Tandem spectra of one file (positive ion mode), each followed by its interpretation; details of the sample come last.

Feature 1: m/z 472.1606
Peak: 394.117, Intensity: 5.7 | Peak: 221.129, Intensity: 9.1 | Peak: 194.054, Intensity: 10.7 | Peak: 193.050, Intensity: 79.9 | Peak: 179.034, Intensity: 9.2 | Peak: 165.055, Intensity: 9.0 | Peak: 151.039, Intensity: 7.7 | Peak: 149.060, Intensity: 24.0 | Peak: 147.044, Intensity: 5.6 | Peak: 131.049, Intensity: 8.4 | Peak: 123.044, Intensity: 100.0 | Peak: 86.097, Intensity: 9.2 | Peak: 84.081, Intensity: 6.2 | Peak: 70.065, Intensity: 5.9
Ion formula probably C24H26NO9+. RT = 2.9 min.
Fragment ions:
123.044: C7H7O2+
131.049: C9H7O+
147.044: C9H7O2+
149.060: C9H9O2+
151.039: C8H7O3+
165.055: C9H9O3+
179.034: C9H7O4+
193.050: C10H9O4+

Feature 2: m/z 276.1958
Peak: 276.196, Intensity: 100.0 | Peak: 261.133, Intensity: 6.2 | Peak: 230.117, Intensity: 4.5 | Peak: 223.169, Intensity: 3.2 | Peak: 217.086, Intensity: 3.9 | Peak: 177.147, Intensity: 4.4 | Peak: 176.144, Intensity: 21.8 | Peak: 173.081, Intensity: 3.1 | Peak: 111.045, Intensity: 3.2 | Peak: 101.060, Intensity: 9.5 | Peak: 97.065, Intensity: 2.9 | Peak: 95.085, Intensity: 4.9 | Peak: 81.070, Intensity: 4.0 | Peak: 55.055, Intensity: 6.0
Likely formula C17H25NO2 ([M+H]+, ion C17H26NO2+). RT = 2.9 min.
Fragment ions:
55.055: C4H7+
81.070: C6H9+
95.085: C7H11+
97.065: C6H9O+
101.060: C5H9O2+
111.045: C6H7O2+
176.144: C12H18N+
223.169: C14H23O2+
276.196: precursor

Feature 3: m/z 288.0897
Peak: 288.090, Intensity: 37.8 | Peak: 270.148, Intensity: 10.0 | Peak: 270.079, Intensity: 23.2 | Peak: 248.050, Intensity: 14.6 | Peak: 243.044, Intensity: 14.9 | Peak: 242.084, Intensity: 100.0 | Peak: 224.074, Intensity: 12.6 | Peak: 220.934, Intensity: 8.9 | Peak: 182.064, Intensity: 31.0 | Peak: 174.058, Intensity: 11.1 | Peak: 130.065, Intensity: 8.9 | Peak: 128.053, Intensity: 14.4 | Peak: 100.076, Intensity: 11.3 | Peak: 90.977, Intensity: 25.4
Ion formula probably C12H18NO5S+. RT = 3.0 min.
Fragment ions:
100.076: C5H10NO+
128.053: C6H10NS+
130.065: C9H8N+
174.058: C7H12NO2S+
182.064: C9H12NOS+
224.074: C11H14NO2S+
242.084: C11H16NO3S+
270.079: C12H16NO4S+
288.090: precursor

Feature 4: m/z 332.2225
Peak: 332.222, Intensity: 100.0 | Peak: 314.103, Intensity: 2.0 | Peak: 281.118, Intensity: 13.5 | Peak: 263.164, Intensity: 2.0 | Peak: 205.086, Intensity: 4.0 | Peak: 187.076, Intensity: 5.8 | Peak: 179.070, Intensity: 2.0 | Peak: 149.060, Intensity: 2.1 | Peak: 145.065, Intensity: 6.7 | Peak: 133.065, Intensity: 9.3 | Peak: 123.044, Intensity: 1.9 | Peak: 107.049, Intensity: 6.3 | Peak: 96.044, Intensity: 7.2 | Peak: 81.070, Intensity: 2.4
Fragments with one fitting formula: 123.044 C7H7O2+, 107.049 C7H7O+, 96.044 C5H6NO+, 81.070 C6H9+. RT = 3.0 min

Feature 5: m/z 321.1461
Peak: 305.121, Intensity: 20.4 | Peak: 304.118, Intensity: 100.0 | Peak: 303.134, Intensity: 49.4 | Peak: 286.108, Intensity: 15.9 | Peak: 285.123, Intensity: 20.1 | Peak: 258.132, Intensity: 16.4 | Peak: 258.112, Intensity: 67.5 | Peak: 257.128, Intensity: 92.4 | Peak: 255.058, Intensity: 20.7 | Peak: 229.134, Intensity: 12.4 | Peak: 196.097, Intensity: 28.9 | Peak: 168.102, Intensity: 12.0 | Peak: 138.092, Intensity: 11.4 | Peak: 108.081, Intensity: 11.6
The ion is C19H22NaO3+. This ion alone may not settle the call. RT = 3.1 min

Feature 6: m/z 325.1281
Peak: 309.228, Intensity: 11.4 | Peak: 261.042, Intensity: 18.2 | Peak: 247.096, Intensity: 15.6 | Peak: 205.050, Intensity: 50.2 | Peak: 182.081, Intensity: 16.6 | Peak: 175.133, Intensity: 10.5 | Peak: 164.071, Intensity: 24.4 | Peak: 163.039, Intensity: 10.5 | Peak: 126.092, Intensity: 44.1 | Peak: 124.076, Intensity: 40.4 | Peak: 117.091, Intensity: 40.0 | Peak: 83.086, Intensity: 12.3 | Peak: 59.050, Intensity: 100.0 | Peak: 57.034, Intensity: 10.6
Likely formula C16H20O7 ([M+H]+, ion C16H21O7+). RT = 3.1 min.
Fragment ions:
57.034: C3H5O+
59.050: C3H7O+
83.086: C6H11+
117.091: C6H13O2+
163.039: C9H7O3+
205.050: C11H9O4+
247.096: C14H15O4+

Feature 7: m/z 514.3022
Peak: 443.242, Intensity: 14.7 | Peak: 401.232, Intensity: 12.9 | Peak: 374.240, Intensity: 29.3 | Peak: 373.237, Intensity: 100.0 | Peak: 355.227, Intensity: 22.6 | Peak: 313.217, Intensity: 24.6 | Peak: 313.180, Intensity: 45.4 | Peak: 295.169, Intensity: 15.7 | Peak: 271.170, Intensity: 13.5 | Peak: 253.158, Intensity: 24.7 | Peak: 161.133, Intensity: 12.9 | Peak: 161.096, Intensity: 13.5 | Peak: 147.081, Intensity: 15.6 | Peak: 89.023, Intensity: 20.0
Fragments with one fitting formula: 161.133 C12H17+, 89.023 C3H5O3+. RT = 3.1 min

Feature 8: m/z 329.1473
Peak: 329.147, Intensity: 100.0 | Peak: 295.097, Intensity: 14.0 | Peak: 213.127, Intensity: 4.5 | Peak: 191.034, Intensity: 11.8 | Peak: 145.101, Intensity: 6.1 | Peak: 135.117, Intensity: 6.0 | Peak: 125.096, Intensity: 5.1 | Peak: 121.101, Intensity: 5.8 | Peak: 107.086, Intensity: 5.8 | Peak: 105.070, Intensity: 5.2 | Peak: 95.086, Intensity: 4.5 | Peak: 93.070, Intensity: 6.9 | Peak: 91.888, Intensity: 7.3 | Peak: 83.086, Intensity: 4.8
The ion is C16H22N2NaO4+. This ion alone may not settle the call. RT = 3.2 min.
Fragment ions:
83.086: C6H11+
93.070: C7H9+
95.086: C7H11+
105.070: C8H9+
107.086: C8H11+
121.101: C9H13+
125.096: C8H13O+
135.117: C10H15+
145.101: C11H13+
191.034: C10H7O4+
213.127: C15H17O+
329.147: precursor

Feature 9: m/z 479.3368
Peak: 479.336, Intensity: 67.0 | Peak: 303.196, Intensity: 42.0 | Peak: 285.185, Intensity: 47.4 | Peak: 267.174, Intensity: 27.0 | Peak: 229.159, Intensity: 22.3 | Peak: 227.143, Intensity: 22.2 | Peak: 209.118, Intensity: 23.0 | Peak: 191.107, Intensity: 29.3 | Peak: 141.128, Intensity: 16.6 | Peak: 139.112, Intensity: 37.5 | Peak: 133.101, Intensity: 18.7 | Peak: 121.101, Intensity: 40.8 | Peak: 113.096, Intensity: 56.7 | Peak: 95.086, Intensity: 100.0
Likely formula C28H46O6 ([M+H]+, ion C28H47O6+). RT = 3.2 min.
Fragment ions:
95.086: C7H11+
113.096: C7H13O+
121.101: C9H13+
133.101: C10H13+
139.112: C9H15O+
141.128: C9H17O+
191.107: C12H15O2+
209.118: C12H17O3+
227.143: C16H19O+
229.159: C16H21O+
303.196: C19H27O3+
479.336: precursor
Possible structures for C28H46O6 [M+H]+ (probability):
CC(C)(O)CCCC(O)C(C)(O)C1CCC2C3=CC(=O)C4CC(O)C(O)CC4(C)C3CCC21C (in silico) 0.07
CC(C)C(C)CC(O)C(C)(O)C1CCC2(O)C3=CC(=O)C4CC(O)C(O)CC4(C)C3CCC12C 0.04
CC(C)(C)CCC(O)C(C)(O)C1CCC2(O)C3=CC(=O)C4CC(O)C(O)CC4(C)C3CCC12C 0.03
something else 0.86

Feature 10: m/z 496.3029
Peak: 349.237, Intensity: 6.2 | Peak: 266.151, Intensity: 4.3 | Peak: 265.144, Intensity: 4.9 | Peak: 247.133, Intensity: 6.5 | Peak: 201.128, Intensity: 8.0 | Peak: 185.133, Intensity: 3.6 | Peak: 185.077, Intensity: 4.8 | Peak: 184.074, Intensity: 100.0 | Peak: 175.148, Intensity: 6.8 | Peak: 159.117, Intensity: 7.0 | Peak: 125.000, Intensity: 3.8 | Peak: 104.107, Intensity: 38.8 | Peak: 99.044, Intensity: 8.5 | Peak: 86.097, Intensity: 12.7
Likely formula C23H46NO8P ([M+H]+, ion C23H47NO8P+). RT = 3.3 min.
Fragment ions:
86.097: C5H12N+
99.044: C5H7O2+
104.107: C5H14NO+
159.117: C12H15+
175.148: C13H19+
184.074: C5H15NO4P+
201.128: C14H17O+
247.133: C15H19O3+
265.144: C15H21O4+
349.237: C21H33O4+

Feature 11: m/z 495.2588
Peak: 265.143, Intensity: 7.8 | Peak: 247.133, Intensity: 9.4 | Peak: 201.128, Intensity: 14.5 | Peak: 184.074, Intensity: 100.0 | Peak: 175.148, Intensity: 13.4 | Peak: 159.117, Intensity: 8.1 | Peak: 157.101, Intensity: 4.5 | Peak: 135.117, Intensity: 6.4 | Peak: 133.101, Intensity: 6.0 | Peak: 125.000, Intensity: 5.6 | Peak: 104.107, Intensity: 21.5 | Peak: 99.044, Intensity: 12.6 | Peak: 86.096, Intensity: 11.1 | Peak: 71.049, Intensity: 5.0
Fragments with one fitting formula: 159.117 C12H15+, 135.117 C10H15+, 133.101 C10H13+, 104.107 C5H14NO+, 99.044 C5H7O2+, 86.096 C5H12N+, 71.049 C4H7O+. RT = 3.3 min

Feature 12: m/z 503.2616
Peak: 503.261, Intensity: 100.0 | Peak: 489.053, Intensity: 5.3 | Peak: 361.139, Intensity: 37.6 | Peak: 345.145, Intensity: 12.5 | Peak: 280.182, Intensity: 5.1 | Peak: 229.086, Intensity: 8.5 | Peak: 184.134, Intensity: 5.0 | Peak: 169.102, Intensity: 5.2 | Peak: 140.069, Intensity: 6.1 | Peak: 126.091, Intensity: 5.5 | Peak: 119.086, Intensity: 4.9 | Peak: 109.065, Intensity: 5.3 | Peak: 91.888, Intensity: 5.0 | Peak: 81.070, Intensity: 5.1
The ion is C26H40NaO8+. This ion alone may not settle the call. RT = 3.5 min

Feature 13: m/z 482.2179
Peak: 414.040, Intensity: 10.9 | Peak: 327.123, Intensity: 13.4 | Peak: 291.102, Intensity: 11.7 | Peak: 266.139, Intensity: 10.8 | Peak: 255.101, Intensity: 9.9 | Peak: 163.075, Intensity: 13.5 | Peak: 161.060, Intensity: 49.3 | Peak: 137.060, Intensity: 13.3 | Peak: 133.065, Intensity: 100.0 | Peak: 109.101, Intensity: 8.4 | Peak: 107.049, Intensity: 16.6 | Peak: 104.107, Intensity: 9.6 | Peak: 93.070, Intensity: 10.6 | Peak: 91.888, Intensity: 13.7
Fragments with one fitting formula: 137.060 C8H9O2+, 109.101 C8H13+, 107.049 C7H7O+, 104.107 C5H14NO+, 93.070 C7H9+. Tentative formulas, best first: C27H32NO7+ (72% of fragment height). RT = 3.7 min

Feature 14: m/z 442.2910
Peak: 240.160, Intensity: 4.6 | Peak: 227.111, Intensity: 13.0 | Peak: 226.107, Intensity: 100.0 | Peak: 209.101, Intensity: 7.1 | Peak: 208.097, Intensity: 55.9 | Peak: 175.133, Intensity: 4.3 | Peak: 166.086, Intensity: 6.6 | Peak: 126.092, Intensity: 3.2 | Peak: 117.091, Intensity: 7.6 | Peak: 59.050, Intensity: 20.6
Tentative formulas, best first: C22H40N3O6+ (84% of fragment height). Top candidate: [M+H]+ of C22H39N3O6. If C22H40N3O6+: peaks explained: 240.160 C13H22NO3+, 226.107 C11H16NO4+, 208.097 C11H14NO3+, 175.133 C9H19O3+, 166.086 C9H12NO2+, 117.091 C6H13O2+, 59.050 C3H7O+. RT = 3.8 min

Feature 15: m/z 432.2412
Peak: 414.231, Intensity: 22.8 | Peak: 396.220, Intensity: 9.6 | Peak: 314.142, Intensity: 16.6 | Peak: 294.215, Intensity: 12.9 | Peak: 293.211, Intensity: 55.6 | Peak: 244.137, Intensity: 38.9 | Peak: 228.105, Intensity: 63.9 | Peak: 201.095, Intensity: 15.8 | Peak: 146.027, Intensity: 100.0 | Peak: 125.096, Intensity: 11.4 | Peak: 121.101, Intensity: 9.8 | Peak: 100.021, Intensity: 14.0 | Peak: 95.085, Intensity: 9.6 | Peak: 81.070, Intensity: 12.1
Likely formula C21H37NO6S ([M+H]+, ion C21H38NO6S+). This scan alone may not settle the call. RT = 3.8 min.
Fragment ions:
81.070: C6H9+
95.085: C7H11+
100.021: C4H6NS+
121.101: C9H13+
125.096: C8H13O+
146.027: C5H8NO2S+
201.095: C10H17O2S+
228.105: C11H18NO2S+
244.137: C12H22NO2S+
293.211: C18H29O3+
314.142: C15H24NO4S+
396.220: C21H34NO4S+
414.231: C21H36NO5S+

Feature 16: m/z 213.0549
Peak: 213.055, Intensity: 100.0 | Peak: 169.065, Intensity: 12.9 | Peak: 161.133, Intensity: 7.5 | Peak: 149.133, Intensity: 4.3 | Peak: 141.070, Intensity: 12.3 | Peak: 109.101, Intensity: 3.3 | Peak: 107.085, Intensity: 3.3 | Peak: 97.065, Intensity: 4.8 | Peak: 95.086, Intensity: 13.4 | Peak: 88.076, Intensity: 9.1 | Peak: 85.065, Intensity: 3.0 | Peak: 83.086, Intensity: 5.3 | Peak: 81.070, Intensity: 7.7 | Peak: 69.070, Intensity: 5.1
The ion is C13H9O3+. RT = 3.9 min

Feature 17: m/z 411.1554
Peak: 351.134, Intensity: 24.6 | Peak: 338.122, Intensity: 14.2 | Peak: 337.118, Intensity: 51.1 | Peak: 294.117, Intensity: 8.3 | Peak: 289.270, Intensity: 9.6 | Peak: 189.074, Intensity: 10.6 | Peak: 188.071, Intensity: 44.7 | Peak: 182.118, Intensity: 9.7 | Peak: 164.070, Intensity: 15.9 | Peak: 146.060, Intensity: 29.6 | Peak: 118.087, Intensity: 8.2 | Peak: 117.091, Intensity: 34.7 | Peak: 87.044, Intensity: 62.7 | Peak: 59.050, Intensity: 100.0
The ion is C22H23N2O6+. This scan alone may not settle the call. RT = 3.9 min.
Fragment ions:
59.050: C3H7O+
87.044: C4H7O2+
117.091: C6H13O2+
118.087: C5H12NO2+
146.060: C9H8NO+
164.070: C9H10NO2+
182.118: C10H16NO2+
188.071: C11H10NO2+
337.118: C19H17N2O4+
351.134: C20H19N2O4+

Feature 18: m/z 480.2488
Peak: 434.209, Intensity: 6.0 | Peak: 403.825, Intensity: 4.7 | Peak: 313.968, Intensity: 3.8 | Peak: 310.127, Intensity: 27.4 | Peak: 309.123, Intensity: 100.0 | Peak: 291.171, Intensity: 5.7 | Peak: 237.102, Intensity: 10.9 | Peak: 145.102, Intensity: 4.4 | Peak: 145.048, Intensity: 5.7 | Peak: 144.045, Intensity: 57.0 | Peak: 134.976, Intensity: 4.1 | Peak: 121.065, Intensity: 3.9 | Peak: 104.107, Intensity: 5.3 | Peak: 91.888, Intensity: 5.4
Fragments with one fitting formula: 104.107 C5H14NO+. Tentative formulas, best first: C27H34N3O5+ (61% of fragment height). RT = 4.0 min

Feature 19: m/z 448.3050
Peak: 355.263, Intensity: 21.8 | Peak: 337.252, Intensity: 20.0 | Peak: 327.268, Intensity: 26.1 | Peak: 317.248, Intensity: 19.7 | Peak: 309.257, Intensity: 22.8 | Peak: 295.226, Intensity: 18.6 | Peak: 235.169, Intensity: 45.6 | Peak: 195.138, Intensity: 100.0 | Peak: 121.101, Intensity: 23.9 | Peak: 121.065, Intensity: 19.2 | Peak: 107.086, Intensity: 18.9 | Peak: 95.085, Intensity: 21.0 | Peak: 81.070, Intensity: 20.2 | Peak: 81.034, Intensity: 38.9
Ion formula probably C26H42NO5+. RT = 4.0 min.
Fragment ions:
81.034: C5H5O+
81.070: C6H9+
95.085: C7H11+
107.086: C8H11+
121.065: C8H9O+
121.101: C9H13+
195.138: C12H19O2+
235.169: C15H23O2+
295.226: C18H31O3+
309.257: C23H33+
317.248: C21H33O2+
327.268: C23H35O+
355.263: C24H35O2+

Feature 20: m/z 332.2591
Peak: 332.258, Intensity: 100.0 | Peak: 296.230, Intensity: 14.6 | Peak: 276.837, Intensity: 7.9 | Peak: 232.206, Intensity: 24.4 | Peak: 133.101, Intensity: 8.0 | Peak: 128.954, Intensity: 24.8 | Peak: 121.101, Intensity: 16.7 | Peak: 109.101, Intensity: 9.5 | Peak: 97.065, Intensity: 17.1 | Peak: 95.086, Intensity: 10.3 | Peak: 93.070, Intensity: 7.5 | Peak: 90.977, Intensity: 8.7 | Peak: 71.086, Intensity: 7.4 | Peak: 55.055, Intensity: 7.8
Fragments with one fitting formula: 133.101 C10H13+, 121.101 C9H13+, 109.101 C8H13+, 97.065 C6H9O+, 95.086 C7H11+, 93.070 C7H9+, 71.086 C5H11+, 55.055 C4H7+. RT = 4.1 min

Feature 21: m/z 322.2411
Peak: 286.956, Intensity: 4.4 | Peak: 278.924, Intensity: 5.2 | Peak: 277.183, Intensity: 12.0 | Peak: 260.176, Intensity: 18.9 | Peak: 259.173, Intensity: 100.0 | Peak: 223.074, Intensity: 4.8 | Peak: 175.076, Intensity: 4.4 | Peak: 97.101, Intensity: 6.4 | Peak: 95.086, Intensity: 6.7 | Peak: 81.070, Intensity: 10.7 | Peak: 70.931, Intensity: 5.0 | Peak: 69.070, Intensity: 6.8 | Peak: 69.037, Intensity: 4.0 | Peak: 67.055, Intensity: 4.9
Ion formula probably C16H36NO3S+. RT = 4.1 min.
Fragment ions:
67.055: C5H7+
69.070: C5H9+
81.070: C6H9+
95.086: C7H11+
97.101: C7H13+
259.173: C14H27O2S+
277.183: C14H29O3S+

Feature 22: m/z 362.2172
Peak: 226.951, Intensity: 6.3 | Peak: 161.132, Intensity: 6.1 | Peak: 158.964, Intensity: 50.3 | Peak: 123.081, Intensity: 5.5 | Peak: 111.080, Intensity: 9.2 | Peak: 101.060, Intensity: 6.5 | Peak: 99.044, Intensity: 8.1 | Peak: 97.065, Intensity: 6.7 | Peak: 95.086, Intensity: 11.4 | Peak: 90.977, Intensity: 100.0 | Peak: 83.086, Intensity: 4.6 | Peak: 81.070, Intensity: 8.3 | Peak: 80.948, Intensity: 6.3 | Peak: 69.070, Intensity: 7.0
Ion formula probably C17H32NO7+. This spectrum alone may not be enough to confirm it. Much of the strong signal is not assigned to this ion. RT = 4.6 min

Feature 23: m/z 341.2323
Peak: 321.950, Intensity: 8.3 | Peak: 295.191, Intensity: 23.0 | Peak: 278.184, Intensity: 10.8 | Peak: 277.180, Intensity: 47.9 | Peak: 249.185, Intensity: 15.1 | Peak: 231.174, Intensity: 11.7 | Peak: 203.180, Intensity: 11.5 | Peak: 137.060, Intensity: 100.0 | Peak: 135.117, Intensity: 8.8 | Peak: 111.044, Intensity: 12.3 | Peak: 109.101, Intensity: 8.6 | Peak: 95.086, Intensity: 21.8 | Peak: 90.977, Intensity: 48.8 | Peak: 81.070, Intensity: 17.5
Likely formula C19H32O5 ([M+H]+, ion C19H33O5+). RT = 5.3 min.
Fragment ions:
81.070: C6H9+
95.086: C7H11+
109.101: C8H13+
111.044: C6H7O2+
135.117: C10H15+
137.060: C8H9O2+
203.180: C15H23+
231.174: C16H23O+
249.185: C16H25O2+
277.180: C17H25O3+
295.191: C17H27O4+
Possible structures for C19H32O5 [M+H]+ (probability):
COC(=O)CCCCCCCCCCC1(OC)OC(=O)C(C)=C1C 0.25
CCOC(=O)CCCCCCCCCCC1(O)OC(=O)C(C)=C1C (in silico) 0.03
something else 0.72

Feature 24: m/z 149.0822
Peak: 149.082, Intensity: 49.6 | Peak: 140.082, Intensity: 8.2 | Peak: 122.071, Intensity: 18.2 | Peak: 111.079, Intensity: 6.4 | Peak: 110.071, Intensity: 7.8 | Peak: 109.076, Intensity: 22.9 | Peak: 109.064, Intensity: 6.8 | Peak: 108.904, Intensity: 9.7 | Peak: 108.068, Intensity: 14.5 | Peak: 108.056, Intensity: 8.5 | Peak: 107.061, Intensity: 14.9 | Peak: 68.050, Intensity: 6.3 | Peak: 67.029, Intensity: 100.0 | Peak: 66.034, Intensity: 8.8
Likely formula C7H8N4 ([M+H]+, ion C7H9N4+). RT = 6.9 min.
Fragment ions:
66.034: C4H4N+
67.029: C3H3N2+
68.050: C4H6N+
107.061: C6H7N2+
108.056: C5H6N3+
108.068: C6H8N2+•
109.076: C6H9N2+
110.071: C5H8N3+
122.071: C6H8N3+
149.082: precursor
Possible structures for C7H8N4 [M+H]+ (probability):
(2,6-dimethylpyrimidin-4-yl)cyanamide, Cc1cc(NC#N)nc(C)n1 0.37
(4,6-Dimethylpyrimidin-2-yl)cyanamide, Cc1cc(C)nc(NC#N)n1 0.14
5,7-dimethyl-[1,2,4]triazolo[1,5-a]pyrimidine, Cc1cc(C)n2ncnc2n1 0.10
something else 0.39

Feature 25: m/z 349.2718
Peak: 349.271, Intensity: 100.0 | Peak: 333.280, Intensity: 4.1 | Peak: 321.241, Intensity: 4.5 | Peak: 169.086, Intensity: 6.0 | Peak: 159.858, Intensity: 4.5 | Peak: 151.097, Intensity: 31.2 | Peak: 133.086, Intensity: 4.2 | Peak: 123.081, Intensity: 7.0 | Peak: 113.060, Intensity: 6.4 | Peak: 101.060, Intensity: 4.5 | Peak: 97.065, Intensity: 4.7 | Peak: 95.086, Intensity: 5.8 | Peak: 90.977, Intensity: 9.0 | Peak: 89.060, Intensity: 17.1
The ion is C20H38NaO3+. This ion alone may not settle the call. RT = 7.1 min

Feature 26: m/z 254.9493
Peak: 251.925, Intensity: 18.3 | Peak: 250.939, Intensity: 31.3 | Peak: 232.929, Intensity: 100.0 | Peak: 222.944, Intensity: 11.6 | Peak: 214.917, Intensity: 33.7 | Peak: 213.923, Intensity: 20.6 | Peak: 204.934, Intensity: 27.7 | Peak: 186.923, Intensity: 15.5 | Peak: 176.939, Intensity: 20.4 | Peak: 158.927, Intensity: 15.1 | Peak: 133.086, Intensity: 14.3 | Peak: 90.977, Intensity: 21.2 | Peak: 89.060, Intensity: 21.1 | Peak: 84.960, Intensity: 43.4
Reads as inorganic or metal-containing ion. RT = 8.5 min

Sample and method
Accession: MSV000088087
